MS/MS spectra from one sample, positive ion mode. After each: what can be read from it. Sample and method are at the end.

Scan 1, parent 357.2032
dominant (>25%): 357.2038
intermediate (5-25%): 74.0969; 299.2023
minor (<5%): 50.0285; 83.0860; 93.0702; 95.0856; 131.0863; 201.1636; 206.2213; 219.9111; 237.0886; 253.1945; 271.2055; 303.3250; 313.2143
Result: Composition C20H30NaO4+; not identified further. A better scan would help confirm this. Eluted at 6.1 min.

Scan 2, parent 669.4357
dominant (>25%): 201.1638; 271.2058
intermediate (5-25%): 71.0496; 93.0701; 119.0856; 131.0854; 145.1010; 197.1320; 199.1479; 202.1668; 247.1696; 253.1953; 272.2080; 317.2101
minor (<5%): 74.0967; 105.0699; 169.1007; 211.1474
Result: Tentative composition C40H61O8+. Confidence 0.82. Eluted at 6.1 min.
Peak assignments: 71.0496 C4H7O+; 93.0701 C7H9+; 105.0699 C8H9+; 119.0856 C9H11+; 131.0854 C10H11+; 145.1010 C11H13+; 197.1320 C15H17+; 199.1479 C15H19+; 201.1638 C15H21+; 247.1696 C16H23O2+; 253.1953 C19H25+; 271.2058 C19H27O+

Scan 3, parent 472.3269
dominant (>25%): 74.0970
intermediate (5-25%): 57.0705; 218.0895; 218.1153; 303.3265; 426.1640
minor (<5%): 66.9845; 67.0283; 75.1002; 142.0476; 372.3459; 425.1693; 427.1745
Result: Tentative composition C25H46NO7+. Another ion of the same compound would help confirm this. Confidence 0.72. Eluted at 6.1 min.
Peak assignments: 57.0705 C4H9+; 74.0970 C4H12N+

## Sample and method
Source given for the study: environmental samples
Mass spectrometer: Q Exactive HF
Preparation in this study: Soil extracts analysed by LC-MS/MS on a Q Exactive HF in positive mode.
Material: forest soil
Setting: forest
Method: positive mode LC-MS/MS, Q Exactive HF
Title: Tuebingen Forest Soil Meta-Metabolome
